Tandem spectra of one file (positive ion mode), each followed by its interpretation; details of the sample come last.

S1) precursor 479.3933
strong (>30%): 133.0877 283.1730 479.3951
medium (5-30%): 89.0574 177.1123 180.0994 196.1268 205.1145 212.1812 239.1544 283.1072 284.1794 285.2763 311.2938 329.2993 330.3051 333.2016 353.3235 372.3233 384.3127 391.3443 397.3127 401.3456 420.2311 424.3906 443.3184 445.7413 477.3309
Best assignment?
Neutral losses: C6H6 to 401.3456. Fragment formulas: 391.3443 C22H47O5+, 285.2763 C18H37O2+, 283.1730 C12H27O7+. Likely formula C26H54O7 ([M+H]+, ion C26H55O7+). Retention time: 434 s.

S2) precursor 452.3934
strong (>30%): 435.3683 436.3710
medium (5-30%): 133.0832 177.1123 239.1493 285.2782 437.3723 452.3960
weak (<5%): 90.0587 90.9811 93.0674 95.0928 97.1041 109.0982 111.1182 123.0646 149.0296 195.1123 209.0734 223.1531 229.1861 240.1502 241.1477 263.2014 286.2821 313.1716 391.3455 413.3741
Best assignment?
Neutral losses: NH3 to 435.3683. Best ion formula, uncertain: C24H54NO6+. Another ion of the same compound would help confirm this. Retention time: 435 s.

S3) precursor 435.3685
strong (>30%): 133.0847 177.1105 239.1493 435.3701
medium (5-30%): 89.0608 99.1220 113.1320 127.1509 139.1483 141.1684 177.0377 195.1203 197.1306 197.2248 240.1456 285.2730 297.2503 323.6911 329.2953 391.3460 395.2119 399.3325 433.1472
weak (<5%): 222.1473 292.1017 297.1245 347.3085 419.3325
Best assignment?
Fragment formulas: 239.1493 C10H23O6+, 139.1483 C10H19+. Likely formula C24H50O6 ([M+H]+, ion C24H51O6+). Retention time: 435 s.

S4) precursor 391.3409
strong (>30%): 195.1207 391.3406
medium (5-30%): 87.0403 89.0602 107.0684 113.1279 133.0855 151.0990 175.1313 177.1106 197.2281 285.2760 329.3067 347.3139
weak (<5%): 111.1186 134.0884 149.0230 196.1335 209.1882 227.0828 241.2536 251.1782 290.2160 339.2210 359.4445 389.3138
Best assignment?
Best ion formula, uncertain: C22H47O5+. This scan alone may not settle the call. Retention time: 436 s.

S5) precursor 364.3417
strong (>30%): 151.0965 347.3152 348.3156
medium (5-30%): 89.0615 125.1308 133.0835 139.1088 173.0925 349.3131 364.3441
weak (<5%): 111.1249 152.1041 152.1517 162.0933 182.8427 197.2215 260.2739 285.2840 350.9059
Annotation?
Neutral losses: NH3 to 347.3152. Likely formula C20H42O4 ([M+NH4]+, ion C20H46NO4+). This scan alone may not settle the call. Retention time: 437 s.
Structure candidates for C20H42O4 [M+NH4]+, most likely first: 0.36 2-[2-(2-tetradecoxyethoxy)ethoxy]ethanol, CCCCCCCCCCCCCCOCCOCCOCCO | 0.03 CC(C)CCCCCCCCCCCOCCOCCOCCO (in silico) | 0.61 something else

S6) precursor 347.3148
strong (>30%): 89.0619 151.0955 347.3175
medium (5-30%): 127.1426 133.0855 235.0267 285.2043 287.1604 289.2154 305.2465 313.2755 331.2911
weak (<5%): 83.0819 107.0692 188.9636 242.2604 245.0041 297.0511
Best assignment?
Tentatively 2-[2-(2-tetradecoxyethoxy)ethoxy]ethanol, CCCCCCCCCCCCCCOCCOCCOCCO or a related isomer (C20H42O4, [M+H]+). Likely class: Organooxygen compounds. This scan alone may not settle the call. Retention time: 437 s.
Structure candidates for C20H42O4 [M+H]+, most likely first: 0.58 2-[2-(2-tetradecoxyethoxy)ethoxy]ethanol, CCCCCCCCCCCCCCOCCOCCOCCO | 0.42 something else

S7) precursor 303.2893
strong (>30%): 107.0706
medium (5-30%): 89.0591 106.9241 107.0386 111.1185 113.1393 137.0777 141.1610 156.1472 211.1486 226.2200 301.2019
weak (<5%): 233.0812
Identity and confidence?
Best ion formula, uncertain: C18H39O3+. Retention time: 439 s.
Structure candidates for C18H38O3 [M+H]+, most likely first: 0.12 2-(2-tetradecoxyethoxy)ethanol, CCCCCCCCCCCCCCOCCOCCO | 0.07 2-methoxy-3-tetradecoxypropan-1-ol, CCCCCCCCCCCCCCOCC(CO)OC | 0.07 2-(2-tetradecan-7-yloxyethoxy)ethanol, CCCCCCCC(CCCCCC)OCCOCCO | 0.04 2-[2-(8-ethyldodecan-6-yloxy)ethoxy]ethanol, CCCCCC(CC(CC)CCCC)OCCOCCO | 0.04 3-[2-(2-hexoxyethoxy)ethoxy]octane, CCCCCCOCCOCCOC(CC)CCCCC | 0.66 something else

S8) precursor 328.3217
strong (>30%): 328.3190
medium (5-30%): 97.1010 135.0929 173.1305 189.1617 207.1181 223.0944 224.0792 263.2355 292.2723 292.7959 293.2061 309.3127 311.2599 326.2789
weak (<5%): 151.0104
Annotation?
Ion formula C20H42NO2+; adduct and structure open. This scan alone may not settle the call. Retention time: 442 s.

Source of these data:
Sample origin: Homo sapiens
Mass spectrometer: maXis
Preparation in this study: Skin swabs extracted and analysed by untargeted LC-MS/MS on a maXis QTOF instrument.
Material: skin swab
Clinical group: healthy
Data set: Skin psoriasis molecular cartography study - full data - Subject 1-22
Tags: Skin, Psoriasis
Repository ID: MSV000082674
